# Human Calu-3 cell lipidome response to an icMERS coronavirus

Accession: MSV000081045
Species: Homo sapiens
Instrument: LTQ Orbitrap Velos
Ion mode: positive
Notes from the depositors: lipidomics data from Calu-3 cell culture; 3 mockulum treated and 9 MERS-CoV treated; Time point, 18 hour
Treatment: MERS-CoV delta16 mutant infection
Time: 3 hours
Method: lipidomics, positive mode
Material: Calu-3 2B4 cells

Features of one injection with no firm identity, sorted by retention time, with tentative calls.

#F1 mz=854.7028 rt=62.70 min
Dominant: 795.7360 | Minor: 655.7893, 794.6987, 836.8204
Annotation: Ion formula probably C50H96NO9+. Another ion of the same compound would help confirm this. Much of the strong signal is not assigned to this ion.

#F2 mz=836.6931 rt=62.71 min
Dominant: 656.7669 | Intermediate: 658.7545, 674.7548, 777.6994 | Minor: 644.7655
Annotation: The ion is C50H94NO8+. This scan alone may not settle the call. Much of the strong signal is not assigned to this ion.

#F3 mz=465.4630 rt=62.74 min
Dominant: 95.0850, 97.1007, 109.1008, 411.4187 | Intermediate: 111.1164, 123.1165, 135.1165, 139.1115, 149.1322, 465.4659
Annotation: Ion formula probably C31H61O2+. Another ion of the same compound would help confirm this.
Fragment ions: 465.4659 = C31H61O2+ precursor | 411.4187 = C27H55O2+ (loss of C4H6) | 149.1322 = C11H17+ | 139.1115 = C9H15O+ | 135.1165 = C10H15+ | 123.1165 = C9H15+ | 111.1164 = C8H15+ | 109.1008 = C8H13+ | 97.1007 = C7H13+ | 95.0850 = C7H11+

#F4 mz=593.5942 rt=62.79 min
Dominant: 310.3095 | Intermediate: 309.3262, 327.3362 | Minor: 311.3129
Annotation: [M+H]+ of C38H76N2O2; probably CCCCCCCCCCCCCCCCCC(=O)NCCNC(=O)CCCCCCCCCCCCCCCCC or a near isomer. Likely class: Fatty Acyls.
Candidates for C38H76N2O2 [M+H]+, with the chance of each: CCCCCCCCCCCCCCCCCC(=O)NCCNC(=O)CCCCCCCCCCCCCCCCC (0.75) | not listed (0.25)
Fragment ions: 327.3362 = C20H43N2O+ | 310.3095 = C20H40NO+ | 309.3262 = C20H41N2+

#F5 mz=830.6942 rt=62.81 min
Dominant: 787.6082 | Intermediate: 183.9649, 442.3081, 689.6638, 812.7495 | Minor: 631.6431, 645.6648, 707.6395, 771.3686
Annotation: The ion is C48H97NO7P+. This scan alone may not settle the call. Much of the strong signal is not assigned to this ion.

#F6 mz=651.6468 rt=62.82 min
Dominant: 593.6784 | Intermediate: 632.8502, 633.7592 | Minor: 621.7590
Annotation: Reads as inorganic or metal-containing ion. This scan alone may not settle the call.

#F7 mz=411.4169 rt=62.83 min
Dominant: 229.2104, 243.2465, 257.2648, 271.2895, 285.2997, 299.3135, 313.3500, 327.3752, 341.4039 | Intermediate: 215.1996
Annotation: Ion formula probably C27H55O2+. This scan alone may not settle the call. Much of the strong signal is not assigned to this ion.

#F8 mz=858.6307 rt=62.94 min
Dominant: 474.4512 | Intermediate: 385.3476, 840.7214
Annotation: A weak lead: PE 46:6, C51H90NO8P, [M+H-H2O]+.
Fragment ions: 474.4512 = C28H60NO4+

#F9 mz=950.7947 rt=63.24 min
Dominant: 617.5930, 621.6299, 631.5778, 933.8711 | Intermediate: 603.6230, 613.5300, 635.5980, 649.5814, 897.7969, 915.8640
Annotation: The ion is C57H108NO9+. This scan alone may not settle the call.

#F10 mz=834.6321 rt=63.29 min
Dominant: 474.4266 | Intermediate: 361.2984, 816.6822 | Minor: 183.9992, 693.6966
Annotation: Ion formula probably C49H89NO7P+.

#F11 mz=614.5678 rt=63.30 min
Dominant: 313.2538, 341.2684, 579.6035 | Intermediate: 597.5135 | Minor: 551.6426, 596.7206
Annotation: Ion formula probably C37H76NO5+. This scan alone may not settle the call. Much of the strong signal is not assigned to this ion.

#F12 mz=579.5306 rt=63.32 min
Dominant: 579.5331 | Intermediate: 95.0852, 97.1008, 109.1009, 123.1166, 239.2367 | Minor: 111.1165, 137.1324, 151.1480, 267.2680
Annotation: Ion formula probably C37H71O4+.
Fragment ions: 579.5331 = C37H71O4+ precursor | 267.2680 = C18H35O+ | 239.2367 = C16H31O+ | 151.1480 = C11H19+ | 137.1324 = C10H17+ | 123.1166 = C9H15+ | 111.1165 = C8H15+ | 109.1009 = C8H13+ | 97.1008 = C7H13+ | 95.0852 = C7H11+

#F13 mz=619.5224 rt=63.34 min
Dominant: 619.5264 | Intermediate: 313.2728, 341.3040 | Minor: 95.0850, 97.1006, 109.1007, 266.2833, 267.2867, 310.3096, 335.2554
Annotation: C37H72NaO5+; most likely C37H72O5 as [M+Na]+. No structure assigned. Likely class: Glycerolipids.
Fragment ions: 619.5264 = C37H72NaO5+ precursor | 341.3040 = C21H41O3+ | 335.2554 = C19H36NaO3+ | 313.2728 = C19H37O3+ | 109.1007 = C8H13+ | 97.1006 = C7H13+ | 95.0850 = C7H11+

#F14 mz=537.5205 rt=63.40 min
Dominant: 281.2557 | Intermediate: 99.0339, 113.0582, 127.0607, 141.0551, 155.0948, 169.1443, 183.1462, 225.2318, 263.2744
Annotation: Ion formula probably C35H69O3+. Another ion of the same compound would help confirm this. Much of the strong signal is not assigned to this ion.

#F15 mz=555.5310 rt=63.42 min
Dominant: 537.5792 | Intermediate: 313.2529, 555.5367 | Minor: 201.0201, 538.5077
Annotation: Ion formula probably C35H71O4+. This scan alone may not settle the call. Much of the strong signal is not assigned to this ion.
